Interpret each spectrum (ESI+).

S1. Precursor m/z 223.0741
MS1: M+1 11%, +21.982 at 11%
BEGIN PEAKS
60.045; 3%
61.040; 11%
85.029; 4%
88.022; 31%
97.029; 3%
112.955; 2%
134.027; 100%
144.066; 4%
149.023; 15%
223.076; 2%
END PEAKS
[M+H]+ of C7H14N2O4S, probably Cystathionine, NC(CCSCC(N)C(=O)O)C(=O)O. Likely class: Carboxylic acids and derivatives. RT 8.9 min. Energy setting: 35.
Assigned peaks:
223.076 = C7H15N2O4S+ precursor
134.027 = C4H8NO2S+
88.022 = C3H6NS+
Ranked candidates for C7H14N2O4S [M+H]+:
Cystathionine, NC(CCSCC(N)C(=O)O)C(=O)O, p=0.90
not listed, p=0.10

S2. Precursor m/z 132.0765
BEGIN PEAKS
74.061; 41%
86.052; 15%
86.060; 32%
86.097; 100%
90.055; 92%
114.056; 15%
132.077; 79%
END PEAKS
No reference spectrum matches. Formula: undetermined. By mass alone: 90.055 C3H8NO2+, 86.060 C4H8NO+, 74.061 C3H8NO+. The spectrum may be mixed. RT 8.9 min. Energy setting: 35.

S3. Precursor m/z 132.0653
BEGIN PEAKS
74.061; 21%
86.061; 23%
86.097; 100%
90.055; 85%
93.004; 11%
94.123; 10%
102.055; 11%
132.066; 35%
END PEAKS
Ion formula C5H10NO3+; adduct and structure open. Possibly formed in the source. The spectrum may be mixed. RT 8.9 min. Energy setting: 35.
Assigned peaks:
132.066 = C5H10NO3+ precursor
102.055 = C4H8NO2+
90.055 = C3H8NO2+
86.061 = C4H8NO+
74.061 = C3H8NO+

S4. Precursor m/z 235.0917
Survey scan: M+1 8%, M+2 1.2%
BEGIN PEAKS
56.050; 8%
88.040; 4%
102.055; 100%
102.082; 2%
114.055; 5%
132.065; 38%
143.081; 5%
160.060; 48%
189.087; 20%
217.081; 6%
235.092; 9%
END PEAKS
[M+H]+ of C8H14N2O6, probably Ethylenediaminetriacetic acid, O=C(O)CNCCN(CC(=O)O)CC(=O)O. RT 9.0 min. Energy setting: 35.
Assigned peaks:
235.092 = C8H15N2O6+ precursor
217.081 = C8H13N2O5+
189.087 = C7H13N2O4+
160.060 = C6H10NO4+ (piece *CCN(CC(=O)O)CC(=O)O)
143.081 = C6H11N2O2+
132.065 = C5H10NO3+
114.055 = C5H8NO2+
102.055 = C4H8NO2+ (piece *CCNCC(=O)O)
56.050 = C3H6N+
Ranked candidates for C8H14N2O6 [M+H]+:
Ethylenediaminetriacetic acid, O=C(O)CNCCN(CC(=O)O)CC(=O)O, p=0.71
not listed, p=0.29

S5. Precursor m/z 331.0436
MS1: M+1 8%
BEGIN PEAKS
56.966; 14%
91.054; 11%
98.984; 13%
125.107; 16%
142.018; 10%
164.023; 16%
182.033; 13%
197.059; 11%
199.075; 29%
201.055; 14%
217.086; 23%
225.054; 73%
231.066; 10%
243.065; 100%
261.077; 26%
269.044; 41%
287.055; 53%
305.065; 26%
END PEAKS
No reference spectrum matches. Formula: undetermined. Precursor loses CO2 to 287.055. By mass alone: 125.107 C7H13N2+, 91.054 C7H7+. RT 9.0 min. Energy setting: 35.

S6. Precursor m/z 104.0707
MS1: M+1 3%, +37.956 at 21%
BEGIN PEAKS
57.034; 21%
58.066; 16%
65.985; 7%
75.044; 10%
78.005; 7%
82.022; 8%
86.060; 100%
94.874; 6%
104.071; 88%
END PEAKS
Tentatively 3-aminoisobutanoic acid, CC(CN)C(=O)O (C4H9NO2, [M+H]+). RT 9.1 min. Energy setting: 35.
Assigned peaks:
104.071 = C4H10NO2+ precursor
86.060 = C4H8NO+
75.044 = C3H7O2+
58.066 = C3H8N+
57.034 = C3H5O+
Ranked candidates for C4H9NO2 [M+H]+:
3-aminoisobutanoic acid, CC(CN)C(=O)O, p=0.61
not listed, p=0.39

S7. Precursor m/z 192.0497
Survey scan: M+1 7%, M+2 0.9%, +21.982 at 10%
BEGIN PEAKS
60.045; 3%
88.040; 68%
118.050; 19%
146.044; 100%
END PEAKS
[M+H]+ of C6H9NO6, probably Nitrilotriacetic acid, O=C(O)CN(CC(=O)O)CC(=O)O. RT 9.1 min. Energy setting: 35.
Assigned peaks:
146.044 = C5H8NO4+
118.050 = C4H8NO3+
88.040 = C3H6NO2+
Ranked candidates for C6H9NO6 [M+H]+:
Nitrilotriacetic acid, O=C(O)CN(CC(=O)O)CC(=O)O, p=0.88
not listed, p=0.12

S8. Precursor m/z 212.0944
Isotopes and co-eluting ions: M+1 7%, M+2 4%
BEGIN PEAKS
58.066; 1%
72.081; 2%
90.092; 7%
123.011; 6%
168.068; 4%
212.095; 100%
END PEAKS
Ion formula C7H18NO4S+; adduct and structure open. RT 9.1 min. Energy setting: 35.
Assigned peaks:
212.095 = C7H18NO4S+ precursor
168.068 = C5H14NO3S+
123.011 = C3H7O3S+
90.092 = C4H12NO+
72.081 = C4H10N+
58.066 = C3H8N+
Ranked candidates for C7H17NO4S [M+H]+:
C[N+](C)(CCO)CCCS(=O)(=O)[O-], p=0.30
not listed, p=0.70

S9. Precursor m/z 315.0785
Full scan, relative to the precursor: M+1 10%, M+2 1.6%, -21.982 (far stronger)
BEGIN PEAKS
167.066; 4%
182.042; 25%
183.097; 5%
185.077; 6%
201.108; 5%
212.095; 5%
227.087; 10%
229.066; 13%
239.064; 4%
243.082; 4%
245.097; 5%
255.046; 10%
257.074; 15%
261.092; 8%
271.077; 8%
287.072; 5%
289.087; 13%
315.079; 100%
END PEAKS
[M+Na]+ of C10H16N2O8, probably EDTA, O=C(O)CN(CCN(CC(=O)O)CC(=O)O)CC(=O)O. Likely class: Carboxylic acids and derivatives. RT 9.2 min. Energy setting: 35.
Assigned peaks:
315.079 = C10H16N2NaO8+ precursor
257.074 = C8H14N2NaO6+
239.064 = C8H12N2NaO5+
229.066 = C5H13N2O8+
227.087 = C6H15N2O7+
185.077 = C4H13N2O6+
182.042 = C6H9NNaO4+
167.066 = C4H11N2O5+
Ranked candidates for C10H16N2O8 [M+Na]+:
EDTA, O=C(O)CN(CCN(CC(=O)O)CC(=O)O)CC(=O)O, p=0.86
not listed, p=0.14

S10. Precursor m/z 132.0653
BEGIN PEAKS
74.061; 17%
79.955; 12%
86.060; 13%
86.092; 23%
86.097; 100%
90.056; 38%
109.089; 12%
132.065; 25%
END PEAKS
Ion formula C5H10NO3+; adduct and structure open. Possibly formed in the source. Some main peaks are unassigned, so the spectrum may be mixed. The spectrum may be mixed. RT 9.3 min. Energy setting: 35.

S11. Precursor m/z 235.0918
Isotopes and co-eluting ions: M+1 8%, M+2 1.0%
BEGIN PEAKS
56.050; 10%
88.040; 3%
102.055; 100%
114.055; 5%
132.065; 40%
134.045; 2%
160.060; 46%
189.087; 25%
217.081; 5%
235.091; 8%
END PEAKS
[M+H]+ of C8H14N2O6, probably Ethylenediaminetriacetic acid, O=C(O)CNCCN(CC(=O)O)CC(=O)O. RT 9.3 min. Energy setting: 35.
Assigned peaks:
235.091 = C8H15N2O6+ precursor
217.081 = C8H13N2O5+
189.087 = C7H13N2O4+
160.060 = C6H10NO4+ (piece *CCN(CC(=O)O)CC(=O)O)
132.065 = C5H10NO3+
114.055 = C5H8NO2+
102.055 = C4H8NO2+ (piece *CCNCC(=O)O)
56.050 = C3H6N+
Ranked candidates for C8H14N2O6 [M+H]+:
Ethylenediaminetriacetic acid, O=C(O)CNCCN(CC(=O)O)CC(=O)O, p=0.71
not listed, p=0.29

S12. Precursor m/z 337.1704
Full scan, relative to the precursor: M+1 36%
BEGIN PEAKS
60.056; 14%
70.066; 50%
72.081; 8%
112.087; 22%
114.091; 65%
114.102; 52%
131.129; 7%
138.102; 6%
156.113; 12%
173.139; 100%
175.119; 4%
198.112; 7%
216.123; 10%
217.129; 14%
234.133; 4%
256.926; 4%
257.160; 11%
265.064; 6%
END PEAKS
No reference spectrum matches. Formula: undetermined. By mass alone: 156.113 C7H14N3O+, 138.102 C7H12N3+, 131.129 C5H15N4+, 72.081 C4H10N+, 70.066 C4H8N+. Possible markers: 70.066 (proline immonium). RT 9.3 min. Energy setting: 35.

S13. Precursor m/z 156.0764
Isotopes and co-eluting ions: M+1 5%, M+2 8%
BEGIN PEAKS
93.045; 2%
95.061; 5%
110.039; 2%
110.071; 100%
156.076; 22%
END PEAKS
[M+H]+ of C6H9N3O2, probably histidine, NC(Cc1c[nH]cn1)C(=O)O. RT 9.4 min. Energy setting: 35.
Assigned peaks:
156.076 = C6H10N3O2+ precursor
110.071 = C5H8N3+ histidine immonium
95.061 = C5H7N2+
Ranked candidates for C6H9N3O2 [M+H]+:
histidine, NC(Cc1c[nH]cn1)C(=O)O, p=0.90
not listed, p=0.10

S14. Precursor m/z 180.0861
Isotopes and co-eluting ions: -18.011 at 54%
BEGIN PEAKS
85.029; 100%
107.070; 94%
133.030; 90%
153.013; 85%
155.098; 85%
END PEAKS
Best ion formula, uncertain: C6H14NO5+. Some main peaks are unassigned, so the spectrum may be mixed. RT 9.4 min. Energy setting: 35.

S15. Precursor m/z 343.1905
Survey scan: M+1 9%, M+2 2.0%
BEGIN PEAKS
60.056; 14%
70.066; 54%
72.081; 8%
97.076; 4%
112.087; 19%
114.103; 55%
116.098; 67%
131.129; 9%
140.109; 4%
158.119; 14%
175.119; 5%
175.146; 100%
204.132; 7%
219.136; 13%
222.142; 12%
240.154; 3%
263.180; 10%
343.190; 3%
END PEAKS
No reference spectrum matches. Formula: undetermined. By mass alone: 131.129 C5H15N4+, 72.081 C4H10N+, 70.066 C4H8N+. Possible markers: 70.066 (proline immonium). RT 9.4 min. Energy setting: 35.

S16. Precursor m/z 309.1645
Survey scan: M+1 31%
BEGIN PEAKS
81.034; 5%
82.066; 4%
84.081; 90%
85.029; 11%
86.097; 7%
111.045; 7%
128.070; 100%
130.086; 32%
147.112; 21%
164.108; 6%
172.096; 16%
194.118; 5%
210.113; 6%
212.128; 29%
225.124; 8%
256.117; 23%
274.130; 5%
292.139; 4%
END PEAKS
Tentatively fructosyl-lysine, NC(CCCCNCC(=O)C(O)C(O)C(O)CO)C(=O)O (C12H24N2O7, [M+H]+). RT 9.4 min. Energy setting: 35.
Assigned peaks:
292.139 = C12H22NO7+
274.130 = C12H20NO6+
256.117 = C12H18NO5+
225.124 = C11H17N2O3+
212.128 = C11H18NO3+
210.113 = C11H16NO3+
194.118 = C11H16NO2+
172.096 = C8H14NO3+
164.108 = C10H14NO+
147.112 = C6H15N2O2+
130.086 = C6H12NO2+
128.070 = C6H10NO2+
111.045 = C6H7O2+
86.097 = C5H12N+
85.029 = C4H5O2+
84.081 = C5H10N+
82.066 = C5H8N+
81.034 = C5H5O+
Ranked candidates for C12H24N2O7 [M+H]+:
fructosyl-lysine, NC(CCCCNCC(=O)C(O)C(O)C(O)CO)C(=O)O, p=0.52
NC(CCCCNC(C=O)C(O)C(O)C(O)CO)C(=O)O, p=0.09
NC(CCCCNC1OC(CO)C(O)C(O)C1O)C(=O)O, p=0.07
NC(CCCCNC1(CO)OC(CO)C(O)C1O)C(=O)O, p=0.03
Glucoselysine, NC(CCCCNC1C(O)OC(CO)C(O)C1O)C(=O)O, p=0.03
not listed, p=0.26

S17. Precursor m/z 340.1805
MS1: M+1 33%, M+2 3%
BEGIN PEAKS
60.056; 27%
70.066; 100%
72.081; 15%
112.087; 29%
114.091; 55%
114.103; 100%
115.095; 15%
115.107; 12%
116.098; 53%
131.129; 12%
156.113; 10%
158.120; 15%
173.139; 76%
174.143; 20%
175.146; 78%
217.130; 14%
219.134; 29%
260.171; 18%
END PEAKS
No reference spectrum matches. Formula: undetermined. By mass alone: 131.129 C5H15N4+, 72.081 C4H10N+, 70.066 C4H8N+. Possible markers: 70.066 (proline immonium). RT 9.4 min. Energy setting: 35.

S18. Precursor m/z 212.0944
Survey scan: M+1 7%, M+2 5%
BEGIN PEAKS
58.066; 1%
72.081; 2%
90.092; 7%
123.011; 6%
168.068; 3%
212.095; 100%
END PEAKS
Ion formula C7H18NO4S+; adduct and structure open. RT 9.5 min. Energy setting: 35.
Assigned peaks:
212.095 = C7H18NO4S+ precursor
168.068 = C5H14NO3S+
123.011 = C3H7O3S+
90.092 = C4H12NO+
72.081 = C4H10N+
58.066 = C3H8N+
Ranked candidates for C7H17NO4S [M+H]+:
C[N+](C)(CCO)CCCS(=O)(=O)[O-], p=0.30
not listed, p=0.70

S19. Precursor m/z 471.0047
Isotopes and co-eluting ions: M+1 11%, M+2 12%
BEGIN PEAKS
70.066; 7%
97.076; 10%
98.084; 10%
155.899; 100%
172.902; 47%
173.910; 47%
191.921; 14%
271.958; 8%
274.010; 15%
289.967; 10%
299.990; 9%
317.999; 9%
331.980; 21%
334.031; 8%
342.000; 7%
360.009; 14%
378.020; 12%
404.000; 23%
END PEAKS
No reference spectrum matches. Formula: undetermined. By mass alone: 97.076 C5H9N2+, 70.066 C4H8N+. RT 9.6 min. Energy setting: 35.

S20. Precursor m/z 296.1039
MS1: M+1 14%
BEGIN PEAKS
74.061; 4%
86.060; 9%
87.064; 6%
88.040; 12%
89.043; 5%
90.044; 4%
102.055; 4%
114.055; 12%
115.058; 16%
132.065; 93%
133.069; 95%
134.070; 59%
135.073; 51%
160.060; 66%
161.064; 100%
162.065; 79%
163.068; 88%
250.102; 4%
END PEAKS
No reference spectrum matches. Formula: undetermined. By mass alone: 132.065 C5H10NO3+, 114.055 C5H8NO2+, 88.040 C3H6NO2+, 86.060 C4H8NO+. RT 9.6 min. Energy setting: 35.

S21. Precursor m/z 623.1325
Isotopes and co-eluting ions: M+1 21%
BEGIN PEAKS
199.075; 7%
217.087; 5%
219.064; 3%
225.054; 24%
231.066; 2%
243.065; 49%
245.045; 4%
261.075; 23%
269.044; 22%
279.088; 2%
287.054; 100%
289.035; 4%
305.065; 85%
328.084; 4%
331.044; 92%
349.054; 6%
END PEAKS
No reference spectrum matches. Ranked ion formulas (unconfirmed): C24H32O17P+ 0.30. RT 9.6 min. Energy setting: 35.

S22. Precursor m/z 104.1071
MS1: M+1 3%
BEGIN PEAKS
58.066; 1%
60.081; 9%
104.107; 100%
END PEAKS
Best ion formula, uncertain: C5H14NO+. RT 9.7 min. Energy setting: 35.
Assigned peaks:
104.107 = C5H14NO+ precursor
60.081 = C3H10N+
58.066 = C3H8N+

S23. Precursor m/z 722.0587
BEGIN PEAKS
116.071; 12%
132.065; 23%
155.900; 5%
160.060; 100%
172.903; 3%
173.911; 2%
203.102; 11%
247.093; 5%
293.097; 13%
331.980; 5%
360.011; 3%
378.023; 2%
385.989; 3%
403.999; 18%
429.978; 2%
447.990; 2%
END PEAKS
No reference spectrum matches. Formula: undetermined. By mass alone: 132.065 C5H10NO3+, 116.071 C5H10NO2+. RT 9.7 min. Energy setting: 35.

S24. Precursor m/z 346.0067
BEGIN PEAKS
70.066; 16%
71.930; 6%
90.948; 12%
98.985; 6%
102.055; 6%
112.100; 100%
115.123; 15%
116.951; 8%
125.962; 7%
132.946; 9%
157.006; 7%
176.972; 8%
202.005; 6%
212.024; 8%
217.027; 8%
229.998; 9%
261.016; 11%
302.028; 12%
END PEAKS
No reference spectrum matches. Formula: undetermined. By mass alone: 115.123 C6H15N2+, 102.055 C4H8NO2+, 70.066 C4H8N+. Possible markers: 70.066 (proline immonium). RT 9.9 min. Energy setting: 35.

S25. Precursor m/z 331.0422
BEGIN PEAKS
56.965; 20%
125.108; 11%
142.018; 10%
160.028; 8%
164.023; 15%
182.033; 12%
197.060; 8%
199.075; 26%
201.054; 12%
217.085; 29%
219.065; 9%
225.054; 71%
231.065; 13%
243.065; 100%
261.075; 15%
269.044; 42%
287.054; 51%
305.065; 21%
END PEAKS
Best ion formula, uncertain: C10H12N4O7P+. This ion alone may not settle the call. RT 9.9 min. Energy setting: 35.
Assigned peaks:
287.054 = C9H12N4O5P+
269.044 = C9H10N4O4P+
243.065 = C8H12N4O3P+
231.065 = C7H12N4O3P+

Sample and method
Species: Mus musculus
MS platform: Thermo Q Exactive Orbitrap
Time: embryonic day 10
Material: maternal serum
Genotype: Akita diabetic dam
Health: diabetic pregnancy (hyperglycemic)
Treatment: 13C-glucose infusion of dam for 3 hours
This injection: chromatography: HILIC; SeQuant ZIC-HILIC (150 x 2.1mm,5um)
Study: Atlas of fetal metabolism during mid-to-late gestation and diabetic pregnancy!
